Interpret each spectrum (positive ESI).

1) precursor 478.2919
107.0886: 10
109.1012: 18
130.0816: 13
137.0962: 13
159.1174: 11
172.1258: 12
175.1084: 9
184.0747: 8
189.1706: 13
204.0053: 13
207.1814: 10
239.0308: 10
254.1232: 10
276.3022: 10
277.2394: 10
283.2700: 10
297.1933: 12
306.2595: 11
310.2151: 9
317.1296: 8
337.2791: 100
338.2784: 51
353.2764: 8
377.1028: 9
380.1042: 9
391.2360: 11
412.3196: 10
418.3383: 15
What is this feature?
Ion formula probably C23H45NO7P+. RT 5.8 min.

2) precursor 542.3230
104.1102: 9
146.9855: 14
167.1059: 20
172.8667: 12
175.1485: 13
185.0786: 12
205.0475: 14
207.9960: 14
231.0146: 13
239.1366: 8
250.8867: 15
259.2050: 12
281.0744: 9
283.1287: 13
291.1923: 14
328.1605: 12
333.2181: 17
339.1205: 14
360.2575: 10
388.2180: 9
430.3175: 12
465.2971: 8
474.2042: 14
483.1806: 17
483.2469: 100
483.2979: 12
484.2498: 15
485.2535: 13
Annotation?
Tentatively the lipid LPC 20:5 (C28H48NO7P, [M+H]+). Confidence 0.57. RT 5.9 min.
Peak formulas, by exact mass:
m/z 483.2469 C25H40O7P+
m/z 465.2971 C23H46O7P+
m/z 333.2181 C17H34O4P+
m/z 283.1287 C11H24O6P+
m/z 259.2050 C18H27O+
m/z 205.0475 C4H14O7P+
m/z 175.1485 C13H19+
m/z 167.1059 C10H15O2+

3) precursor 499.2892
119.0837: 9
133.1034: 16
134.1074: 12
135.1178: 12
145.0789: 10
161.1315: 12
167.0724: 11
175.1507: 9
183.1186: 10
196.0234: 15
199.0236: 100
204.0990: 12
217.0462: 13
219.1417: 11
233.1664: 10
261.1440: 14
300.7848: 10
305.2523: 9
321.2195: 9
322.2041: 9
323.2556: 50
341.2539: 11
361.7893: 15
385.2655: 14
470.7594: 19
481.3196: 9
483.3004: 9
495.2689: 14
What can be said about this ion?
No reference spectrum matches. Formula: undetermined. Precursor loses C6H8O6 to 323.2556. Fragments with one fitting formula: 135.1178 C10H15+. RT 5.7 min.

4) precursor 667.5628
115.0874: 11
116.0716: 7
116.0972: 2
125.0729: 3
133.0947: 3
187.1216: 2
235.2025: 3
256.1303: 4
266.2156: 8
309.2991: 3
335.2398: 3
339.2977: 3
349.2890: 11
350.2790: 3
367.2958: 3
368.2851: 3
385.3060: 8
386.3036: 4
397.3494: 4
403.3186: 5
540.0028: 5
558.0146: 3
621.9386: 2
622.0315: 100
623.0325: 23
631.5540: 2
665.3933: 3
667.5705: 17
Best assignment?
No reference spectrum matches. Formula: undetermined. Fragments with one fitting formula: 116.0716 C5H10NO2+, 115.0874 C5H11N2O+. RT 5.8 min.

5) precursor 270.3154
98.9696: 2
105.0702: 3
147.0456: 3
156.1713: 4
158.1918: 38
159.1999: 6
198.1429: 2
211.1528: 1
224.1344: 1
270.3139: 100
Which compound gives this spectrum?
The ion is C18H40N+. This scan alone may not settle the call. RT 5.8 min.

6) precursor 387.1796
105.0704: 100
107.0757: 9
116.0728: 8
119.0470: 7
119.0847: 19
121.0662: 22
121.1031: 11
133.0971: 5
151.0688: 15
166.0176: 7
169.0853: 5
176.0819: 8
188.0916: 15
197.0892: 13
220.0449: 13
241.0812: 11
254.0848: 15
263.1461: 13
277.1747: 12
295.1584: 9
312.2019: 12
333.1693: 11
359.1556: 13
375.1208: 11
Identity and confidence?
Likely formula C22H26O6 ([M+H]+, ion C22H27O6+). RT 5.0 min.

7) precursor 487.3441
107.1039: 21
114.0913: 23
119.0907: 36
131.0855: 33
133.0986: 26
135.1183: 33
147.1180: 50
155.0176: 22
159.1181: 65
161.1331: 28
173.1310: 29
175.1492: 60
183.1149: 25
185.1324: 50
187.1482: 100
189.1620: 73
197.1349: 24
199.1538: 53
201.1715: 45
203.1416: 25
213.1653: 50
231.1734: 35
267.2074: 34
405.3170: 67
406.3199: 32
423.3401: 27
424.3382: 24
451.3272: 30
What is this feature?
Ion formula probably C30H47O5+. RT 4.6 min.

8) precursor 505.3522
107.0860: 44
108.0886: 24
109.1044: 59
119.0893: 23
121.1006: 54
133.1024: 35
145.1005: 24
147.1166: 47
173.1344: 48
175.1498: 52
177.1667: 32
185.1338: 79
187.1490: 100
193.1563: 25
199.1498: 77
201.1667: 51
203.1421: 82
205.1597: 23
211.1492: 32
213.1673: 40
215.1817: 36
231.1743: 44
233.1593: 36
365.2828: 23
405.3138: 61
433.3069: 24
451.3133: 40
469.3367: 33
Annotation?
The ion is C30H49O6+. RT 4.8 min.

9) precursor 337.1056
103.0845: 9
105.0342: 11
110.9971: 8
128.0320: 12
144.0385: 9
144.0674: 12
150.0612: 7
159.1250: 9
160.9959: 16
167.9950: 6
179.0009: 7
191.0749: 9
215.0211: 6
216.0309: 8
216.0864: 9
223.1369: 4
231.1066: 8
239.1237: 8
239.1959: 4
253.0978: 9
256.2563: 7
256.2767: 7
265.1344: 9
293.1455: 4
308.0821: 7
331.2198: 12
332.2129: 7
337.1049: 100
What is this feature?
The ion is C18H18NaO5+. This scan alone may not settle the call. RT 5.6 min.

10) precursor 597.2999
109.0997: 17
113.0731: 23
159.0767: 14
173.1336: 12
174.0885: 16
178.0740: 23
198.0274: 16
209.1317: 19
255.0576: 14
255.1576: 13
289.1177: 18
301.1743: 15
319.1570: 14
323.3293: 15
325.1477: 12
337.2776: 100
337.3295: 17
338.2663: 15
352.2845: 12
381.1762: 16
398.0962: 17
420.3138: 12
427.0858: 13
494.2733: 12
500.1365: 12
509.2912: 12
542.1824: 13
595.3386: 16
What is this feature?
Ion formula probably C27H50O12P+. This scan alone may not settle the call. RT 5.6 min.

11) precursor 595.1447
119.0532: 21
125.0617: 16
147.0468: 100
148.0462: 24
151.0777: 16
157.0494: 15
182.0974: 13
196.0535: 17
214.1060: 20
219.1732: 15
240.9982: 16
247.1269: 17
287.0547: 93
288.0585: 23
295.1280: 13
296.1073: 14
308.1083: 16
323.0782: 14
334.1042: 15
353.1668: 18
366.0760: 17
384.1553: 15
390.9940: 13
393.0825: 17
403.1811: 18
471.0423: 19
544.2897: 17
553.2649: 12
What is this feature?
The ion is C30H27O13+. Some main peaks are unassigned, so the spectrum may be mixed. RT 4.0 min.

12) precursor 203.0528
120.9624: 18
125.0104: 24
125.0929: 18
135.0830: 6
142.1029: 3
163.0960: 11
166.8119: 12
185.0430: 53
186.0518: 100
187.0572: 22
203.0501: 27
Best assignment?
The ion is C12H11OS+. This scan alone may not settle the call. Some main peaks are unassigned, so the spectrum may be mixed. RT 4.2 min.

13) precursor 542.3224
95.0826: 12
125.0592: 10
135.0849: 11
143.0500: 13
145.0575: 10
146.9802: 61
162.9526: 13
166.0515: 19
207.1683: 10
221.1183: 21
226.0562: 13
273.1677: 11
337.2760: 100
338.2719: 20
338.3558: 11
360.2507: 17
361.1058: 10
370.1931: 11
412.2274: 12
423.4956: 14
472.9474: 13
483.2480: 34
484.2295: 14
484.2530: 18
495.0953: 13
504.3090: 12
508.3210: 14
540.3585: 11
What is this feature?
Ion formula probably C28H49NO7P+. This scan alone may not settle the call. RT 5.8 min.

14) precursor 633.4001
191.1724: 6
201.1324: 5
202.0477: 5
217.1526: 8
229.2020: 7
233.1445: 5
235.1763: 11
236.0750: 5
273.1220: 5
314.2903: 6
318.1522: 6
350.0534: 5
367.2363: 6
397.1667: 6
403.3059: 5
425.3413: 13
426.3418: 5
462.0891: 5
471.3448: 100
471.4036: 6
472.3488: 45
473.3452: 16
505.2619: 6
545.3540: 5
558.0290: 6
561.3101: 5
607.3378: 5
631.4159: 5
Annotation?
Likely formula C36H56O9 ([M+H]+, ion C36H57O9+). This scan alone may not settle the call. Confidence 0.72. RT 5.0 min.
Peak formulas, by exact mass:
m/z 561.3101 C31H45O9+
m/z 473.3452 C26H49O7+
m/z 471.3448 C30H47O4+
m/z 425.3413 C29H45O2+
m/z 403.3059 C22H43O6+
Structure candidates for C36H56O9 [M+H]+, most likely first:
CC1(C(=O)OC2OC(CO)C(O)C(O)C2O)CCC2(C)CCC3(C)C(=CC(=O)C4C5(C)CCC(O)C(C)(C)C5CCC43C)C2C1, p=0.15
CC1(C)CCC2(C(=O)OC3OC(CO)C(O)C(O)C3O)CCC3(C)C(=CC(=O)C4C5(C)CCC(O)C(C)(C)C5CCC43C)C2C1, p=0.04
other, p=0.81

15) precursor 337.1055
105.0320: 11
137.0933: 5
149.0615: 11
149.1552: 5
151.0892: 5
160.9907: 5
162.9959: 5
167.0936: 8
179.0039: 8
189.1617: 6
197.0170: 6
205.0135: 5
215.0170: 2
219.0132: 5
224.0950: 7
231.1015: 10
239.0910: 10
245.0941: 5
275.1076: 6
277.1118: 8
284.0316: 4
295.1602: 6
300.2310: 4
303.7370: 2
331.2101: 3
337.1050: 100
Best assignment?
The ion is C18H18NaO5+. This scan alone may not settle the call. RT 5.6 min.

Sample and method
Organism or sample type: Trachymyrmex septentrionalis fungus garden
Acquired on: maXis
Material: fungus garden
Extract: dichloromethane-methanol 2:1
Latitude and longitude as deposited: 35.86 N, 78.76 W
Method: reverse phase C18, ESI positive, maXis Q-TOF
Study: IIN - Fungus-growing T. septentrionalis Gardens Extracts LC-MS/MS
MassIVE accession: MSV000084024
